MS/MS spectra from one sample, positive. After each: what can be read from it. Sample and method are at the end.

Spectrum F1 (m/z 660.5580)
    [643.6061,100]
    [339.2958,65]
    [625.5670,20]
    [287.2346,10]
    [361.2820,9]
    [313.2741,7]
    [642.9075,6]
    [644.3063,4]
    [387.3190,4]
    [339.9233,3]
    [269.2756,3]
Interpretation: Ion formula probably C41H74NO5+. Some main peaks are unassigned, so the spectrum may be mixed. tR 58.0 min.

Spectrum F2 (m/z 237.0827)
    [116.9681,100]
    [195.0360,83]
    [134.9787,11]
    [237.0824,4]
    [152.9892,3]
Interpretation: Likely calcium adduct ion: CaC8H21O3S+. (p = 0.93). tR 56.8 min.

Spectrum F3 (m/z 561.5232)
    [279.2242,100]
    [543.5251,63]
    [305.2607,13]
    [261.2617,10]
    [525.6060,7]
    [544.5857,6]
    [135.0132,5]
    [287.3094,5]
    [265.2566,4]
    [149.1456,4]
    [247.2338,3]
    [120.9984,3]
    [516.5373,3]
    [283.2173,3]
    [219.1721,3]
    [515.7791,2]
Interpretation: Ion formula probably C37H69O3+. A better scan would help confirm this. Some main peaks are unassigned, so the spectrum may be mixed. tR 57.1 min.

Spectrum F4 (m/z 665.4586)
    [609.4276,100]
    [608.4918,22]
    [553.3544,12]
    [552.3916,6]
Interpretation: Ion formula probably C42H64O4P+. The selected precursor is its M+2 isotope peak. tR 57.6 min.

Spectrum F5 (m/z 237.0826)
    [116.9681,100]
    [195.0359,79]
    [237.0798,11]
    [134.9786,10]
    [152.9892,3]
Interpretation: Likely calcium adduct ion: CaC8H21O3S+. (p = 0.93). tR 58.2 min.

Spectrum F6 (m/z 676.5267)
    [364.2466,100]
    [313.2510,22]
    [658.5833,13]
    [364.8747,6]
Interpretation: Ion formula C37H75NO7P+; adduct and structure open. A better scan would help confirm this. tR 56.7 min.

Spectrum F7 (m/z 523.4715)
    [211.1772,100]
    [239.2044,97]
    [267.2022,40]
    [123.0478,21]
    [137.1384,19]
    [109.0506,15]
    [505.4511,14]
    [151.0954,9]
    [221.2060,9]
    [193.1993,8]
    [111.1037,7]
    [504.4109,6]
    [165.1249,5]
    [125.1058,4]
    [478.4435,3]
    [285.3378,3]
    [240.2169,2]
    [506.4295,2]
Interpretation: Ion formula C33H63O4+; adduct and structure open. A better scan would help confirm this. tR 57.0 min.

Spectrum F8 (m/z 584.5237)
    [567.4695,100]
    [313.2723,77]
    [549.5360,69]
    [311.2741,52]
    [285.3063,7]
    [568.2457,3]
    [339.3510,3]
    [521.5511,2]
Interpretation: Ion formula probably C35H70NO5+. Some main peaks are unassigned, so the spectrum may be mixed. tR 57.5 min.

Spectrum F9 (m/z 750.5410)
    [390.2565,100]
    [364.2740,53]
    [387.3059,25] C29H39+
    [361.2831,25]
    [732.5721,23]
    [609.6058,9]
    [390.8839,6]
    [184.0443,4]
    [365.1808,3]
    [690.5707,3]
    [691.5510,2]
Interpretation: Ion formula probably C43H77NO7P+. A better scan would help confirm this. (p = 0.73). tR 55.2 min.

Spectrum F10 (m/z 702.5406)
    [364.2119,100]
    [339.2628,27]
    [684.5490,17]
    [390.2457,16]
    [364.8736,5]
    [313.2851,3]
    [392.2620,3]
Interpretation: Ion formula probably C39H77NO7P+. A better scan would help confirm this. tR 58.0 min.

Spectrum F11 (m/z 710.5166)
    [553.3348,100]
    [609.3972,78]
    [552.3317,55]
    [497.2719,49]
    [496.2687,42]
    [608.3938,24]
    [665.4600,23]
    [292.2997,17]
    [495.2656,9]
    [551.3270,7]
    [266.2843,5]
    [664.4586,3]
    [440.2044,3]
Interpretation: Mass differences fit C2H7N to 665.4600. Tentative formulas, best first: C40H72NO9+ 0.25. tR 57.5 min.

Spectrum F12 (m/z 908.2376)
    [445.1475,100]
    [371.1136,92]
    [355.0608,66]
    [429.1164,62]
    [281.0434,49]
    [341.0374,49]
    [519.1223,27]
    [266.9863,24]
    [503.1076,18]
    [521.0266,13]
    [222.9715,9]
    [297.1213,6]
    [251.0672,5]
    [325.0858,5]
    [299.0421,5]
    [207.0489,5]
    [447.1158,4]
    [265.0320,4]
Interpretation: Reads as siloxane background ion. A better scan would help confirm this. (p = 0.93). tR 58.2 min.

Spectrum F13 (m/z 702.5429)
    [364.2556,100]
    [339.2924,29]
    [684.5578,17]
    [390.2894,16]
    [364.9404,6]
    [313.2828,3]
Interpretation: Ion formula C39H77NO7P+; adduct and structure open. tR 57.0 min.

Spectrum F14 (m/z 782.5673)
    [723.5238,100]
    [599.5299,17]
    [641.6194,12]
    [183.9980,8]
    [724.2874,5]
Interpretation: Ion formula C42H82NNaO8P+; adduct and structure open. A better scan would help confirm this. tR 56.6 min.

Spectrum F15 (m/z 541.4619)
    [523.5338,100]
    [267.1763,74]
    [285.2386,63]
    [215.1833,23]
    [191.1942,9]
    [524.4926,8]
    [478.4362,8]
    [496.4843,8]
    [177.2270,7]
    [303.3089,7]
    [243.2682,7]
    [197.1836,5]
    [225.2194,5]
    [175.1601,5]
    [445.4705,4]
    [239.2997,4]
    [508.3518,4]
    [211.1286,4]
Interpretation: Ion formula probably C36H61O3+. A better scan would help confirm this. Some main peaks are unassigned, so the spectrum may be mixed. tR 57.9 min.

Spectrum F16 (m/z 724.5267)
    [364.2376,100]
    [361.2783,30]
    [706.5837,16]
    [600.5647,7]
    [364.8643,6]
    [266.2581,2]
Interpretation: Ion formula probably C41H75NO7P+. (p = 0.83). tR 56.1 min.

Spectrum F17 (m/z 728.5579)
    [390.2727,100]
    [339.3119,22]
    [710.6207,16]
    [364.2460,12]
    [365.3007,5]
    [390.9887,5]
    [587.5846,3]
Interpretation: Ion formula probably C41H79NO7P+. A better scan would help confirm this. tR 57.4 min.

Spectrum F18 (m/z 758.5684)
    [184.0893,100]
    [698.5841,67]
    [699.5649,44]
    [617.6567,32]
    [697.6500,8]
    [574.5899,7] C39H76NO+
    [294.3215,6]
    [660.6456,6]
    [503.1974,5]
    [281.0758,5]
    [740.6998,4]
    [575.5941,4]
    [659.6467,4]
    [429.1628,2]
Interpretation: Ion C42H81NO8P+, likely [M+H]+ of C42H80NO8P; structure open. (p = 0.89). tR 57.8 min.

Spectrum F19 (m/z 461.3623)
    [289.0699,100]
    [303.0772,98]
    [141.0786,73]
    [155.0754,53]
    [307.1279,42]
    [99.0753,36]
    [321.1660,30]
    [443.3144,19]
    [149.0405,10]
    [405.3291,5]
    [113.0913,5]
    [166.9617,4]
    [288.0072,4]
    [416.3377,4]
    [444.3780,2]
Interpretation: Ion formula probably C29H49O4+. A better scan would help confirm this. Some main peaks are unassigned, so the spectrum may be mixed. tR 56.5 min.

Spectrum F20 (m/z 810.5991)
    [183.9999,100] C3H7NO6P+
    [750.6405,27]
    [751.5292,13] C43H76O8P+ loss of C3H9N
    [752.6559,7]
    [626.5754,6]
Interpretation: A weak lead: PC 38:4, C46H85NO8P, [M]+. (p = 0.59). tR 57.3 min.

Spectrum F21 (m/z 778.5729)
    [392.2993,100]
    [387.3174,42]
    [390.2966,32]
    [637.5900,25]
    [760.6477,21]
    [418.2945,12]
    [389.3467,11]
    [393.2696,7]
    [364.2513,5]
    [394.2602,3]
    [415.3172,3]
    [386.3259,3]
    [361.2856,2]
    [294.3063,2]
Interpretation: Ion formula probably C45H81NO7P+. tR 57.7 min.

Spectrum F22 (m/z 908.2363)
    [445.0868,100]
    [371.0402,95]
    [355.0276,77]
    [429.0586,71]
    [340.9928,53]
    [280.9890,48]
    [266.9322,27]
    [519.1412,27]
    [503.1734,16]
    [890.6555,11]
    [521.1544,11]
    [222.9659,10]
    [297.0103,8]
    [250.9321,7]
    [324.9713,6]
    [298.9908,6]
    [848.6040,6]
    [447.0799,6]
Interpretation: Reads as siloxane background ion. A better scan would help confirm this. (p = 0.93). tR 57.2 min.

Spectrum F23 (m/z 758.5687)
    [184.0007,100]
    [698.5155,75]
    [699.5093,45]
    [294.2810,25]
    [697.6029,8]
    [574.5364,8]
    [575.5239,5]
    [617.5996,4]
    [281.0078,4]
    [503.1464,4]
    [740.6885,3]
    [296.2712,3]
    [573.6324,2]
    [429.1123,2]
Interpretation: Ion formula probably C42H81NO8P+. tR 56.7 min.

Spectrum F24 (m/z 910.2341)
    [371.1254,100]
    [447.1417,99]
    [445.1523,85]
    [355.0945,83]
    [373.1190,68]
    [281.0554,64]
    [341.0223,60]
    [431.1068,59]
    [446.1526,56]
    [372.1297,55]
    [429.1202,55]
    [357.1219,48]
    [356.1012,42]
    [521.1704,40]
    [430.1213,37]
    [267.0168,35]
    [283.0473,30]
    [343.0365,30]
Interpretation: Reads as siloxane background ion. A better scan would help confirm this. (p = 0.93). tR 58.1 min.

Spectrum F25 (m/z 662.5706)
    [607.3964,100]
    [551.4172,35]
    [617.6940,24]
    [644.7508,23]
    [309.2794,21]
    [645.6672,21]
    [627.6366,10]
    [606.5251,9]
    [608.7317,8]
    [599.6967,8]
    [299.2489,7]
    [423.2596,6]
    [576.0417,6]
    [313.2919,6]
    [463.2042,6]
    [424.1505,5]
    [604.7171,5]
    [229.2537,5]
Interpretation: Ion formula probably C41H76NO5+. Some main peaks are unassigned, so the spectrum may be mixed. tR 57.7 min.

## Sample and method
Species: Mus musculus
MS platform: LTQ Orbitrap Velos Pro
Material: lung
Method: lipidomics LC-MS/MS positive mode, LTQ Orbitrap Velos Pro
Time: 1 days
Study: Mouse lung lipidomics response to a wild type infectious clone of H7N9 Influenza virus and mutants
